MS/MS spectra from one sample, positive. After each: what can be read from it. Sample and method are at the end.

spec = Spectrum(Id="F1", ParentMz=247.1712, ms2={87.0413: 40, 93.0714: (70, "C7H9+"), 101.0622: 119, 107.0619: 65, 112.0763: 57, 118.9702: 57, 124.0887: 999, 125.0941: 151, 130.0831: 61, 143.0917: 64, 148.0906: 352, 149.1002: 65, 165.1149: 216, 186.1237: 66, 189.1129: 69, 199.9749: 38, 221.9982: 58, 245.1436: 58})
ID: Best ion formula, uncertain: C16H23O2+. A better scan would help confirm this. Confidence 0.79. Retention 565 s.

spec = Spectrum(Id="F2", ParentMz=247.1644, ms2={60.9149: 94, 69.9146: 84, 83.0613: (144, "C4H7N2+"), 93.0748: 86, 107.0561: 82, 124.0862: (999, "C6H10N3+"), 124.9310: 68, 125.0889: 74, 125.1666: 55, 130.0867: 105, 148.0858: (418, "C8H10N3+"), 149.0919: 100, 158.0651: 82, 165.1114: 158, 172.0467: 61, 174.0707: 50, 177.1209: 79, 179.1159: 61, 189.1163: 86, 206.0077: 98})
ID: Best ion formula, uncertain: C12H19N6+. A better scan would help confirm this. Confidence 0.81. Retention 596 s.

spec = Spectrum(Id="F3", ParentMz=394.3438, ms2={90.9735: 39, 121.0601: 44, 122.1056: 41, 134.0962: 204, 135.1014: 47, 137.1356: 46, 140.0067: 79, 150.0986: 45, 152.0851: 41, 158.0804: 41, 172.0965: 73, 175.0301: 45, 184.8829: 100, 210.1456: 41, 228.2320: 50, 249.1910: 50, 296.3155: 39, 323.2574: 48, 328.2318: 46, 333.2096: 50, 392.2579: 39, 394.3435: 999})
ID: Best ion formula, uncertain: C28H44N+. A better scan would help confirm this. Retention 606 s.

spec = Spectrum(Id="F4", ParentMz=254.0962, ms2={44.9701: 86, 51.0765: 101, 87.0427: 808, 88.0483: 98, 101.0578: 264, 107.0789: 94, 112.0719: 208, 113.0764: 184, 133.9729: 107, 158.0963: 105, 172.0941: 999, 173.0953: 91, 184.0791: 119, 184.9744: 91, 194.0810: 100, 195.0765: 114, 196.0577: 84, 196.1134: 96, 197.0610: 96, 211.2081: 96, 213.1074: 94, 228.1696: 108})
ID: Neutral losses: C2H8NO4P to 113.0764. Small ions: 87.0427 C4H7O2+. Formula: undetermined. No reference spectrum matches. Retention 682 s.

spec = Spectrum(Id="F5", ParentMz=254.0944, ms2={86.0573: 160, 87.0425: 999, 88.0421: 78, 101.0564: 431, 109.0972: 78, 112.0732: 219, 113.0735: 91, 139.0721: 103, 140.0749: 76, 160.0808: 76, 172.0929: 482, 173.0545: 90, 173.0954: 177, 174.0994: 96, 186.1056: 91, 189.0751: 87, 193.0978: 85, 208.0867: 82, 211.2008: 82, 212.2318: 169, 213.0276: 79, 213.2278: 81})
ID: Formula: undetermined. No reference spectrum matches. Retention 748 s.

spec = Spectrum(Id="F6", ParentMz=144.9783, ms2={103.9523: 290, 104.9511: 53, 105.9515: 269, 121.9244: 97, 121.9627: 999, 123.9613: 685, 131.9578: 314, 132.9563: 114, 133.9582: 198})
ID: Reads as inorganic or metal-containing ion. Confidence 0.80. Retention 798 s.

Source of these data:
Organism: Homo sapiens
Mass spectrometer: maXis
Method: RPLC positive mode, maXis impact HD
Material: breast milk
Title: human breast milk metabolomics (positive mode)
Keywords: breast milk, prenatal, drugs
